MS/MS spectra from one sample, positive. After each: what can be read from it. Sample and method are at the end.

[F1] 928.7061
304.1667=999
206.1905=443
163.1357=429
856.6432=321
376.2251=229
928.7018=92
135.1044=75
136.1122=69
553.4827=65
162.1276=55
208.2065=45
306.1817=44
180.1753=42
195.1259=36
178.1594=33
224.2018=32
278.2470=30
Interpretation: Low-mass fragments fit 162.1276 C11H16N+, 136.1122 C9H14N+. Retention 5.6 min.

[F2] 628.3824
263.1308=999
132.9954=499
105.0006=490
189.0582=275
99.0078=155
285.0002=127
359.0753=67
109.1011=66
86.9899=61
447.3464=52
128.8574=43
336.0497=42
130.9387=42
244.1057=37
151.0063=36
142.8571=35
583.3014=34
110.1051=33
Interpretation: Low-mass fragments fit 109.1011 C8H13+, 99.0078 C4H3O3+. Retention 6.7 min.

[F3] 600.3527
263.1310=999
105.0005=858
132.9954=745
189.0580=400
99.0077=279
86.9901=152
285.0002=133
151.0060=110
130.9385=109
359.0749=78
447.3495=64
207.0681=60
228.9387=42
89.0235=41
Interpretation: Low-mass fragments fit 99.0077 C4H3O3+. Tentative formulas, best first: C29H55NNaO8S+, score 0.08. Retention 6.7 min.

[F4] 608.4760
103.0391=999 C4H7O3+
89.0598=396
133.0861=271
97.1014=233 C7H13+
83.0857=200 C6H11+
87.0442=160 C4H7O2+
103.0755=148 C5H11O2+
496.2693=129
111.1170=127 C8H15+
95.0856=124 C7H11+
147.0654=107 C6H11O4+
309.2782=104 C20H37O2+
109.1013=100 C8H13+
81.0701=97 C6H9+
177.1122=89
341.1816=83 C14H29O9+
131.0703=75 C6H11O3+
552.3311=67
440.2068=66
235.1176=59 C10H19O6+
447.3499=54
125.1331=52 C9H17+
545.4405=51 C31H61O7+ loss of CH5NO2
85.1013=50 C6H13+
147.1014=50 C7H15O3+
207.1231=50 C9H19O5+
591.4448=44 C32H63O9+ loss of NH3
384.1446=44
Interpretation: Best ion formula, uncertain: C32H66NO9+. Retention 5.9 min.
Ranked candidates for C32H62O9 [M+NH4]+: 21% CCCCCCCCC=CCCCCCCCCOCCOCCOCCOCCOCCOCCOCC(=O)O (in silico); 79% something else

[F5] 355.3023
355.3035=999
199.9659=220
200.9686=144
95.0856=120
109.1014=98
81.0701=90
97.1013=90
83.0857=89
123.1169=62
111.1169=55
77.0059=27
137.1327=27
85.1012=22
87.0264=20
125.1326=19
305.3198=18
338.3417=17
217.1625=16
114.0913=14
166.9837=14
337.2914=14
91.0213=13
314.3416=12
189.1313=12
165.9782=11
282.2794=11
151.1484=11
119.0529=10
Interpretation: Low-mass fragments fit 137.1327 C10H17+, 125.1326 C9H17+, 123.1169 C9H15+, 111.1169 C8H15+, 109.1014 C8H13+, 97.1013 C7H13+, 95.0856 C7H11+, 85.1012 C6H13+, 83.0857 C6H11+, 81.0701 C6H9+. Retention 6.1 min.

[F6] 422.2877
99.0805=999 C6H11O+
345.1919=177
85.1013=130 C6H13+
149.0235=93 C8H5O3+
377.2182=84
127.1118=74 C8H15O+
85.0650=60 C5H9O+
109.1012=42 C8H13+
113.0962=42 C7H13O+
89.0598=33
Interpretation: Best ion formula, uncertain: C24H40NO5+. A better scan would help confirm this. Retention 5.6 min.

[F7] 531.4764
107.0492=999 C7H7O+
149.0598=608 C9H9O2+
167.0709=130 C9H11O3+
163.1118=103 C11H15O+
121.0644=54 C8H9O+
Interpretation: [M+H]+ of C35H62O3; probably Irganox 1076, CCCCCCCCCCCCCCCCCCOC(=O)CCc1cc(C(C)(C)C)c(O)c(C(C)(C)C)c1 or a near isomer. Retention 6.7 min.
Ranked candidates for C35H62O3 [M+H]+: 77% Irganox 1076, CCCCCCCCCCCCCCCCCCOC(=O)CCc1cc(C(C)(C)C)c(O)c(C(C)(C)C)c1; 4% octadecyl 3-[3,5-di(butan-2-yl)-4-hydroxyphenyl]propanoate, CCCCCCCCCCCCCCCCCCOC(=O)CCc1cc(C(C)CC)c(O)c(C(C)CC)c1; 19% something else

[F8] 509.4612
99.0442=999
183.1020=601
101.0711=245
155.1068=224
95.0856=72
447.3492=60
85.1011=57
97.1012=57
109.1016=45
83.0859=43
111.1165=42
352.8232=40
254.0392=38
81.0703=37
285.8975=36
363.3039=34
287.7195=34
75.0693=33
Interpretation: Low-mass fragments fit 101.0711 C4H9N2O+, 97.1012 C7H13+, 95.0856 C7H11+, 85.1011 C6H13+. Retention 6.6 min.

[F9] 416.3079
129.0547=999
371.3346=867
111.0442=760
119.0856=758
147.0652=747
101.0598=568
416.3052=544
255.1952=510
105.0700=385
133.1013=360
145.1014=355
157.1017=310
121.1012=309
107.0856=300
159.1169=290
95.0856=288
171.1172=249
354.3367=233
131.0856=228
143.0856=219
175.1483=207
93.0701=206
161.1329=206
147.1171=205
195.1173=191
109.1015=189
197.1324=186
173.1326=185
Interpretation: Low-mass fragments fit 173.1326 C13H17+, 171.1172 C13H15+, 161.1329 C12H17+, 159.1169 C12H15+, 157.1017 C12H13+, 147.1171 C11H15+, 145.1014 C11H13+, 143.0856 C11H11+, 133.1013 C10H13+, 131.0856 C10H11+, 121.1012 C9H13+, 119.0856 C9H11+, 109.1015 C8H13+, 107.0856 C8H11+, 105.0700 C8H9+, 95.0856 C7H11+, 93.0701 C7H9+. Retention 6.3 min.

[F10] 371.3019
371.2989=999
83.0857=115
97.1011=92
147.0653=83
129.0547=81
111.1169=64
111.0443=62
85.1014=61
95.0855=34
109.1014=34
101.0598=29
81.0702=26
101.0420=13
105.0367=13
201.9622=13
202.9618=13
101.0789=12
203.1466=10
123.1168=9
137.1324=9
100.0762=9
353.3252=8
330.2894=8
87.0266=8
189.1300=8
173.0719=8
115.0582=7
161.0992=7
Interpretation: Low-mass fragments fit 137.1324 C10H17+, 123.1168 C9H15+, 111.1169 C8H15+, 109.1014 C8H13+, 100.0762 C5H10NO+, 97.1011 C7H13+, 95.0855 C7H11+, 85.1014 C6H13+, 83.0857 C6H11+, 81.0702 C6H9+. Retention 6.1 min.

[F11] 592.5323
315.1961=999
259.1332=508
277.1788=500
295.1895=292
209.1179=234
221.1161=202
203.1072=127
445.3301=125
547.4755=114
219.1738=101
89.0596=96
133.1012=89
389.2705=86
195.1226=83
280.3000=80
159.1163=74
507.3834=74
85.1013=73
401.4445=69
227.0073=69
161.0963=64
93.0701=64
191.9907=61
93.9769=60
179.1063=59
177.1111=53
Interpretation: Losses from the precursor: C2H7N to 547.4755. Tentative formulas, best first: C37H70NO4+, score 0.58. Under C37H70NO4+: peaks explained: 547.4755 C35H63O4+, 295.1895 C17H27O4+, 280.3000 C19H38N+, 277.1788 C17H25O3+, 221.1161 C13H17O3+, 219.1738 C15H23O+, 209.1179 C12H17O3+, 203.1072 C13H15O2+, 179.1063 C11H15O2+, 161.0963 C11H13O+, 159.1163 C12H15+, 133.1012 C10H13+, 93.0701 C7H9+, 85.1013 C6H13+. Retention 6.6 min.

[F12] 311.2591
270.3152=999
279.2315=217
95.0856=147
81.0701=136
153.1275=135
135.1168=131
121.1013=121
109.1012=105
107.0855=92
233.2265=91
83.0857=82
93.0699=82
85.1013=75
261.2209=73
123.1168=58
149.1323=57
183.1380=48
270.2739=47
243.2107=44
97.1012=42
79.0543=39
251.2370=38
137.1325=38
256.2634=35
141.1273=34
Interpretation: Best ion formula, uncertain: C19H35O3+. Retention 5.7 min.

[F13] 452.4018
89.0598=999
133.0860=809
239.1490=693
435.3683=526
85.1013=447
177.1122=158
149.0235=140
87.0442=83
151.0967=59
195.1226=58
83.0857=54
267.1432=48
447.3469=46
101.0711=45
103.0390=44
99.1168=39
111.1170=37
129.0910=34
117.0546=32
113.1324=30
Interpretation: Low-mass fragments fit 89.0598 C4H9O2+, 87.0442 C4H7O2+, 85.1013 C6H13+, 83.0857 C6H11+. Commonly read as 89.0598 (polyethylene glycol unit), though other structures fit. Retention 5.6 min.

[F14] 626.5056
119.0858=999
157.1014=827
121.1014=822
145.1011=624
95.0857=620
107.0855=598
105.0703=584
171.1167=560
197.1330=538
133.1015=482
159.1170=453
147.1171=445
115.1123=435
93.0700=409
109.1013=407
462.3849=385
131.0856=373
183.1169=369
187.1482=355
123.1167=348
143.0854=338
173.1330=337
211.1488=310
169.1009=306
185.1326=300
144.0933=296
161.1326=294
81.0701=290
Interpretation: Low-mass fragments fit 173.1330 C13H17+, 171.1167 C13H15+, 169.1009 C13H13+, 161.1326 C12H17+, 159.1170 C12H15+, 157.1014 C12H13+, 147.1171 C11H15+, 145.1011 C11H13+, 143.0854 C11H11+, 133.1015 C10H13+, 131.0856 C10H11+, 123.1167 C9H15+, 121.1014 C9H13+, 119.0858 C9H11+, 115.1123 C7H15O+, 109.1013 C8H13+, 107.0855 C8H11+, 105.0703 C8H9+, 95.0857 C7H11+, 93.0700 C7H9+, 81.0701 C6H9+. Retention 6.4 min.

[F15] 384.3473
114.0551=999 C5H8NO2+
343.3033=190
132.0657=50 C5H10NO3+
95.0857=44 C7H11+
83.0857=35
81.0701=34
97.1012=34
Interpretation: Best ion formula, uncertain: C23H46NO3+. Retention 6.2 min.

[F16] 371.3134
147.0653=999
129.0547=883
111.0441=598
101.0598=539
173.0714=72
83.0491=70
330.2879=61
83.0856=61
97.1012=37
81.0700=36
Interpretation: Low-mass fragments fit 83.0856 C6H11+. Tentative formulas, best first: C22H43O4+, score 0.38. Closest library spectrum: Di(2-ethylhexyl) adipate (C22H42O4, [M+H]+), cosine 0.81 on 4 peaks; too weak to name it. Retention 6.1 min.

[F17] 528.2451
97.1013=999 C7H13+
83.0858=952 C6H11+
111.1169=738 C8H15+
195.2108=443 C14H27+
125.1325=401 C9H17+
85.1014=256 C6H13+
89.0599=213
528.2426=199 C26H42NO6S2+ precursor
139.1482=175 C10H19+
95.0493=160 C6H7O+
315.1805=152
447.3456=146
81.0701=121 C6H9+
353.2161=117
133.0861=110
95.0855=109 C7H11+
109.1011=95 C8H13+
483.3673=83
448.3481=65
283.1349=39
121.0646=37
165.0906=35
297.1525=34
255.1046=32
123.1169=32
Interpretation: Best ion formula, uncertain: C26H42NO6S2+. Retention 5.6 min.

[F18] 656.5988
81.0701=999 C6H9+
95.0856=960 C7H11+
109.1013=821 C8H13+
121.1012=459 C9H13+
107.0856=389 C8H11+
123.1169=372 C9H15+
93.0700=311 C7H9+
149.1326=294 C11H17+
161.1328=279 C12H17+
135.1169=278 C10H15+
133.1012=266 C10H13+
105.0699=250 C8H9+
119.0856=230 C9H11+
147.1170=226 C11H15+
163.1482=188 C12H19+
159.1170=161 C12H15+
137.1328=158 C10H17+
97.1015=152 C7H13+
83.0857=151 C6H11+
79.0545=144 C6H7+
175.1479=134 C13H19+
447.3464=123
177.1636=121 C13H21+
173.1331=120 C13H17+
157.1227=114 C9H17O2+
203.1785=112 C15H23+
91.0543=102 C7H7+
111.1170=102 C8H15+
Interpretation: Likely formula C43H74O3 ([M+NH4]+, ion C43H78NO3+). Retention 6.3 min.

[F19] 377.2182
345.1919=999 C17H29O7+ loss of CH4O
95.0856=286 C7H11+
327.1809=257 C17H27O6+ loss of CH6O2
81.0710=256 C6H9+
89.0608=212 C4H9O2+
87.0274=209
109.1012=169 C8H13+
97.1012=164 C7H13+
83.0867=159 C6H11+
377.2175=143 C18H33O8+ precursor
121.1013=122 C9H13+
135.1168=112 C10H15+
265.2523=103
293.1927=93
107.0856=89 C8H11+
93.0710=89 C7H9+
123.1169=85 C9H15+
133.0870=83 C6H13O3+
149.1325=80 C11H17+
195.1224=78 C8H19O5+ loss of C10H14O3
101.0420=75
85.1023=73 C6H13+
263.2368=71
111.1169=71 C8H15+
245.2262=61
301.2010=57 C16H29O5+ loss of C2H4O3
133.1024=56 C10H13+
311.2032=56
Interpretation: Best ion formula, uncertain: C18H33O8+. Retention 5.6 min.

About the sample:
Organism or sample type: Amycolatopsis
Mass spectrometer: Q-Exactive
Preparation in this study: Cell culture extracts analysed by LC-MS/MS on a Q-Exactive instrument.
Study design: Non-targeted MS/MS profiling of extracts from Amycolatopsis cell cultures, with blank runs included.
Material: cell culture extract
Method: Q-Exactive LC-MS/MS
Study: Amycolatopsis Extracts
